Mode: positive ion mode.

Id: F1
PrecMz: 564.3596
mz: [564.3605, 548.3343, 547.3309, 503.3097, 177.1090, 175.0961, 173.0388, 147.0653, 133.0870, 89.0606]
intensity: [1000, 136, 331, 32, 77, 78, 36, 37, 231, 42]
annotation: ["C24H54NO13+ precursor", null, "C24H51O13+ (NH3 lost)", null, null, "C8H15O4+", null, "C6H11O4+", "C6H13O3+ from *CCOCCOCCO", "C4H9O2+ from *CCOCCO"]
Annotation: [M+NH4]+ of C24H50O13, probably dodecaethylene glycol, OCCOCCOCCOCCOCCOCCOCCOCCOCCOCCOCCOCCO. Likely class: Organooxygen compounds. Retention 2.9 min.
Candidates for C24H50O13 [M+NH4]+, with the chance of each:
  dodecaethylene glycol, OCCOCCOCCOCCOCCOCCOCCOCCOCCOCCOCCOCCO (0.78)
  something else (0.22)

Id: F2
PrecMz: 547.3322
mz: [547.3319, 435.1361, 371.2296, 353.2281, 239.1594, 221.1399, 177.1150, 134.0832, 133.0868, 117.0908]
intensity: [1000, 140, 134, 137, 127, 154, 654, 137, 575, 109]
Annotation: Ion formula C24H51O13+; adduct and structure open. A better scan would help confirm this. Retention 2.9 min.

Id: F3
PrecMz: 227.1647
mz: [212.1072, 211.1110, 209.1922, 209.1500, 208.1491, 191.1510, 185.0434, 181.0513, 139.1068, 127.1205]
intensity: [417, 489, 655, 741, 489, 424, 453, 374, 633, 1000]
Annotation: Ion formula C13H23O3+; adduct and structure open. A better scan would help confirm this. Some main peaks are unassigned, so the spectrum may be mixed. Retention 2.9 min.

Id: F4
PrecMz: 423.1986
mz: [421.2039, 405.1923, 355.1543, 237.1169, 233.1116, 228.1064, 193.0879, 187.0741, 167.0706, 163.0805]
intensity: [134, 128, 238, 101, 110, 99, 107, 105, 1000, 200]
annotation: [null, "C22H29O7+ (H2O lost)", "C21H23O5+ (CH8O3 lost)", null, null, null, null, "C12H11O2+", "C9H11O3+", null]
Annotation: Ion C22H31O8+, likely [M+H]+ of C22H30O8; structure open. A better scan would help confirm this. Retention 2.9 min.
Candidates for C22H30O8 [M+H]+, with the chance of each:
  5,5'-Dimethoxysecoisolariciresinol, COc1cc(CC(CO)C(CO)Cc2cc(OC)c(O)c(OC)c2)cc(OC)c1O (0.27)
  1,4-bis(3,4,5-trimethoxyphenyl)butane-1,4-diol, COc1cc(C(O)CCC(O)c2cc(OC)c(OC)c(OC)c2)cc(OC)c1OC (0.04)
  something else (0.69)

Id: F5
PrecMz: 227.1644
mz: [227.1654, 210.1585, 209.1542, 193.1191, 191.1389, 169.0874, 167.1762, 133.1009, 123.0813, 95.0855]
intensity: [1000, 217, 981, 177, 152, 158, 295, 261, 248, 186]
annotation: ["C13H23O3+ precursor", null, "C13H21O2+ (H2O lost)", null, null, null, null, "C10H13+ (C3H10O3 lost)", "C8H11O+", "C7H11+"]
Annotation: Ion C13H23O3+, likely [M+H]+ of C13H22O3; structure open. Retention 3.0 min.
Candidates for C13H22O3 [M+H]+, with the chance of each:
  CC(C)C1C(=O)C(C)C2(C)OC1CC2CO (0.14)
  something else (0.86)

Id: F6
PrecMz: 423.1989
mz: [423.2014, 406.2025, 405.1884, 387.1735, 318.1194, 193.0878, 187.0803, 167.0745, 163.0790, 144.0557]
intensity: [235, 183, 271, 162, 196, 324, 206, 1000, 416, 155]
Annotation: Ion formula probably C22H31O8+. A better scan would help confirm this. Retention 3.0 min.

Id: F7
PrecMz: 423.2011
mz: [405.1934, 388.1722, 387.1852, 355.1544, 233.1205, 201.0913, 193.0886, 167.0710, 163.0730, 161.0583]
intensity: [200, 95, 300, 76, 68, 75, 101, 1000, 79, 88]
annotation: ["C22H29O7+ (H2O lost)", null, null, "C21H23O5+ (CH8O3 lost)", null, "C13H13O2+", null, "C9H11O3+", null, "C10H9O2+"]
Annotation: Ion C22H31O8+, likely [M+H]+ of C22H30O8; structure open. Retention 3.0 min.
Candidates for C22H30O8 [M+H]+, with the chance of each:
  5,5'-Dimethoxysecoisolariciresinol, COc1cc(CC(CO)C(CO)Cc2cc(OC)c(O)c(OC)c2)cc(OC)c1O (0.38)
  something else (0.62)

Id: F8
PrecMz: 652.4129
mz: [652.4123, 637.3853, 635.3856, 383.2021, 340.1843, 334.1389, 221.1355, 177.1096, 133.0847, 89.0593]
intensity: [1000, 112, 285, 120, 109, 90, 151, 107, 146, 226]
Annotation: Ion formula C28H62NO15+; adduct and structure open. A better scan would help confirm this. Retention 3.0 min.

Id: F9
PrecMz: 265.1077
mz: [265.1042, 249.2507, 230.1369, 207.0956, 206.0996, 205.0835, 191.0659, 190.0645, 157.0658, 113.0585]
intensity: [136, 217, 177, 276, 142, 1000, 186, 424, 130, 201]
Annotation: Ion formula C14H17O5+; adduct and structure open. A better scan would help confirm this. Some main peaks are unassigned, so the spectrum may be mixed. Retention 3.0 min.

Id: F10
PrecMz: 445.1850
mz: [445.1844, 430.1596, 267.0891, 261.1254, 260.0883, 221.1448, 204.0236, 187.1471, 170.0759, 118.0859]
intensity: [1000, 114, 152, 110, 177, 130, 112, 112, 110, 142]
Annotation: Ion formula probably C22H30NaO8+. A better scan would help confirm this. Retention 3.1 min.

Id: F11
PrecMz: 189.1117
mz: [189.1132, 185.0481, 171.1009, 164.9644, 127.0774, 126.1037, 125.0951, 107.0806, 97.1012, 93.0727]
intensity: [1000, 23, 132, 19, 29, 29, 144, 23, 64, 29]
annotation: ["C9H17O4+ precursor", null, "C9H15O3+ (H2O lost)", null, null, null, "C8H13O+ (CH2O2 + H2O lost)", null, "C7H13+ (C2H4O4 lost)", null]
Annotation: [M+H]+ of C9H16O4; best candidate, uncertain: Azelaic acid, O=C(O)CCCCCCCC(=O)O. Likely class: Fatty Acyls. Retention 3.1 min.
Candidates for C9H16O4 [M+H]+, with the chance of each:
  Azelaic acid, O=C(O)CCCCCCCC(=O)O (0.65)
  something else (0.35)

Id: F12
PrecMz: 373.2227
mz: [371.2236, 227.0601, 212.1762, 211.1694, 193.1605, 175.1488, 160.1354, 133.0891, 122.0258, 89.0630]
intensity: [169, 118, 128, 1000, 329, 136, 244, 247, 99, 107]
annotation: [null, null, null, "C13H23O2+", null, "C13H19+", null, null, null, null]
Annotation: Ion C19H33O7+, likely [M+H]+ of C19H32O7; structure open. Retention 3.1 min.

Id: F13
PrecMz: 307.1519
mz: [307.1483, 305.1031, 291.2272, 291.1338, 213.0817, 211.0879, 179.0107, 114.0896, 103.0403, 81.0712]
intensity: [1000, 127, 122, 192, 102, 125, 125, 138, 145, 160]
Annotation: Ion formula probably C15H24NaO5+. A better scan would help confirm this. Retention 3.1 min.

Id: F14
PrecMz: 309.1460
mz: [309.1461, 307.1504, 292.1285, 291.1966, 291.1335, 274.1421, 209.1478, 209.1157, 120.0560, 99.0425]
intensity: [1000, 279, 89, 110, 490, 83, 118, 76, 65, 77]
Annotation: Ion formula probably C15H21N2O5+. A better scan would help confirm this. Retention 3.2 min.

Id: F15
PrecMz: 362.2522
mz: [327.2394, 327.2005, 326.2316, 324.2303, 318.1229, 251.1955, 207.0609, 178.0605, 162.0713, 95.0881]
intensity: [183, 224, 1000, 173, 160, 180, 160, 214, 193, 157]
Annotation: Ion formula probably C18H36NO6+. A better scan would help confirm this. Some main peaks are unassigned, so the spectrum may be mixed. Retention 3.2 min.

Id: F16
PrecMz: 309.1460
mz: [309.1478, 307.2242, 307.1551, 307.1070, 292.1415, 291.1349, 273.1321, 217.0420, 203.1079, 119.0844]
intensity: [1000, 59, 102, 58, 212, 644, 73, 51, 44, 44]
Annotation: Losses from the precursor: H2O to 291.1349. Ranked ion formulas (unconfirmed): C13H26O6P+ (score 0.70, explains 39%). Top candidate: [M+H]+ of C13H25O6P. Under C13H26O6P+: main product ions: 291.1349 C13H24O5P+, 203.1079 C13H15O2+, 119.0844 C9H11+. Retention 3.2 min.

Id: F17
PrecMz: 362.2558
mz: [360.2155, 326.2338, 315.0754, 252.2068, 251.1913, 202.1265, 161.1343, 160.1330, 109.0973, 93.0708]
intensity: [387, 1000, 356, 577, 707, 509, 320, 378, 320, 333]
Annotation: Ion formula probably C18H36NO6+. A better scan would help confirm this. Some main peaks are unassigned, so the spectrum may be mixed. Retention 3.2 min.

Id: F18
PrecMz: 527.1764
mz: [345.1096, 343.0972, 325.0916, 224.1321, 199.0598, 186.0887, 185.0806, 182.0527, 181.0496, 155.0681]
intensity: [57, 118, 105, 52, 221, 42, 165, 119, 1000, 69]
annotation: ["C22H17O4+", null, "C15H17O8+", null, "C9H11O5+", null, "C9H13O4+", null, "C9H9O4+", null]
Annotation: [M+H]+ of C24H30O13; a weak lead is COc1cc(C(=O)OCC2OC(Oc3cc(OC)c(OC)c(OC)c3)C(O)C(O)C2O)cc(OC)c1O or something close to it. Likely class: Tannins. Retention 3.2 min.
Candidates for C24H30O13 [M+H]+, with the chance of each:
  COc1cc(C(=O)OCC2OC(Oc3cc(OC)c(OC)c(OC)c3)C(O)C(O)C2O)cc(OC)c1O (0.12)
  COc1cc(OC)c(OC2OC(COC(=O)c3cc(OC)c(O)c(OC)c3)C(O)C(O)C2O)c(OC)c1 (in silico) (0.04)
  something else (0.84)

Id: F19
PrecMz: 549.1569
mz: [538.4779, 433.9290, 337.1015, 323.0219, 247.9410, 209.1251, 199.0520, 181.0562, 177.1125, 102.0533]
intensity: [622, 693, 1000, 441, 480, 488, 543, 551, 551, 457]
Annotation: Ion formula probably C24H30NaO13+. A better scan would help confirm this. Retention 3.2 min.

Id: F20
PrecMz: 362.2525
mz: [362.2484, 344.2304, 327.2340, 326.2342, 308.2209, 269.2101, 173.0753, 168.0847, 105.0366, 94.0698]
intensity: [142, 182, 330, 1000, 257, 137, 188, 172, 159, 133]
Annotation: Ion formula probably C18H36NO6+. A better scan would help confirm this. Some main peaks are unassigned, so the spectrum may be mixed. Retention 3.3 min.

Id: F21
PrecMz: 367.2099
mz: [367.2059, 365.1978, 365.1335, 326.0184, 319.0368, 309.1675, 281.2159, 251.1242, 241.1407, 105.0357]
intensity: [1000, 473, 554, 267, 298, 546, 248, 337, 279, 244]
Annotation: Ion formula probably C18H32NaO6+. A better scan would help confirm this. Some main peaks are unassigned, so the spectrum may be mixed. Retention 3.3 min.

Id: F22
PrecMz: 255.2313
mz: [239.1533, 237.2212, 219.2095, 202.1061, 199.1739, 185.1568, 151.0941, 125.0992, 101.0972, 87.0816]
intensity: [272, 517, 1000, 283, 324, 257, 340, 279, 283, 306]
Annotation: Ion C16H31O2+, likely [M+H]+ of C16H30O2; structure open. Retention 3.3 min.

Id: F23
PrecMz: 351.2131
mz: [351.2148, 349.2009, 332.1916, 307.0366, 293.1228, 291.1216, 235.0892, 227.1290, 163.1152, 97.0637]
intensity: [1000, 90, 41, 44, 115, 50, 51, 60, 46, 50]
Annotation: Ion formula probably C20H31O5+. A better scan would help confirm this. Retention 3.4 min.

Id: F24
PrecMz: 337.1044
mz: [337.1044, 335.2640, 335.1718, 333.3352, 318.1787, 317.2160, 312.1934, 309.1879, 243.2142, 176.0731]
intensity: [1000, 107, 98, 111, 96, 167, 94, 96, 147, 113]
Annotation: Ion formula probably C18H18NaO5+. This ion alone may not settle the call. Retention 3.4 min.

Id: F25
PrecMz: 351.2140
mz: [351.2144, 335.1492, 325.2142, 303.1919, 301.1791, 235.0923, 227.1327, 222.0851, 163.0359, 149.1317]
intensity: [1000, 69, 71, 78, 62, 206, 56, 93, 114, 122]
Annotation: Ion formula probably C20H31O5+. A better scan would help confirm this. Retention 3.4 min.

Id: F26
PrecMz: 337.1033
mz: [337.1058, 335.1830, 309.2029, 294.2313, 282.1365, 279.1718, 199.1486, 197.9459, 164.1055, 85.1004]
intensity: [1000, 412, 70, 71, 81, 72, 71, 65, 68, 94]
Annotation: Ion formula probably C18H18NaO5+. This ion alone may not settle the call. Retention 3.4 min.

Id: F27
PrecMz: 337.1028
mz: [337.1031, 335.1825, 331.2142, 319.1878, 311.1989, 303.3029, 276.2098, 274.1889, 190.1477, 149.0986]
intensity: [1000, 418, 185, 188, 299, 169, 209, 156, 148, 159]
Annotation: Ion formula C18H18NaO5+; adduct and structure open. This ion alone may not settle the call. Some main peaks are unassigned, so the spectrum may be mixed. Retention 3.5 min.

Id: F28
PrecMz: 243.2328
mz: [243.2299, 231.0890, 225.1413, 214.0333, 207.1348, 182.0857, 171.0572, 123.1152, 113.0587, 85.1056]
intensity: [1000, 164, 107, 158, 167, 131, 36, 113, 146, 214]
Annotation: Ion formula probably C15H31O2+. A better scan would help confirm this. Retention 3.6 min.

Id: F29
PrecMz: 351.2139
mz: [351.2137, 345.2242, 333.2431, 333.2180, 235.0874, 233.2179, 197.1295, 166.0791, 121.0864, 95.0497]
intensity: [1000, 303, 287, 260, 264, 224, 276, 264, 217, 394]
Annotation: Ion formula probably C20H31O5+. A better scan would help confirm this. Some main peaks are unassigned, so the spectrum may be mixed. Retention 3.6 min.

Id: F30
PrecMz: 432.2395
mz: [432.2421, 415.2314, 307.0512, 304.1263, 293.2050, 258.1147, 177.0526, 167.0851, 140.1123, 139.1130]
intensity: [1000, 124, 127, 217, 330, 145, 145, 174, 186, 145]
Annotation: Unknown. Retention 3.8 min.

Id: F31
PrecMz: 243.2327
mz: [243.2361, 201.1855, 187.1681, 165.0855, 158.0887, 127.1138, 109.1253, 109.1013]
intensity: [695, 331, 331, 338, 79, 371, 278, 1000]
annotation: [null, "C12H25O2+ (C3H6 lost)", "C11H23O2+ (C4H8 lost)", null, null, null, null, "C8H13+"]
Annotation: Ion formula probably C15H31O2+. A better scan would help confirm this. Retention 3.8 min.
Candidates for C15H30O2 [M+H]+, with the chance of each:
  Isopropyl dodecanoate, CCCCCCCCCCCC(=O)OC(C)C (0.22)
  propionyl dodecanoate, CCCCCCCCCCCC(=O)OCCC (0.05)
  something else (0.73)

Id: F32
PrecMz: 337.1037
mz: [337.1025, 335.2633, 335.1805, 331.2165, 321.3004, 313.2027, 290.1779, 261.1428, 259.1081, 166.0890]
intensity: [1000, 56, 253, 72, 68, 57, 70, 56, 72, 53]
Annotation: Ion formula probably C18H18NaO5+. This ion alone may not settle the call. Retention 3.8 min.

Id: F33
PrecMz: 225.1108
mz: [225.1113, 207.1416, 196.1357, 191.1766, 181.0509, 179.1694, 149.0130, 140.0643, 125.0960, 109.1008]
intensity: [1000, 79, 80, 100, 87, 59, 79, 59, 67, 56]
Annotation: Ion formula probably C10H18NaO4+. A better scan would help confirm this. Retention 3.9 min.

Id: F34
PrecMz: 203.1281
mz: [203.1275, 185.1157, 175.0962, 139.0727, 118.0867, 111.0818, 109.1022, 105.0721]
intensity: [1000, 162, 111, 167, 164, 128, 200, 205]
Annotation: Ion formula probably C10H19O4+. Retention 3.9 min.

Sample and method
Organism: Homo sapiens
MS platform: maXis
Preparation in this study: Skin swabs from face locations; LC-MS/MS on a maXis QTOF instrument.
Time: day 14, 4 hours after use
Treatment: Colgate facial cleanser
Material: facial skin swab
Study: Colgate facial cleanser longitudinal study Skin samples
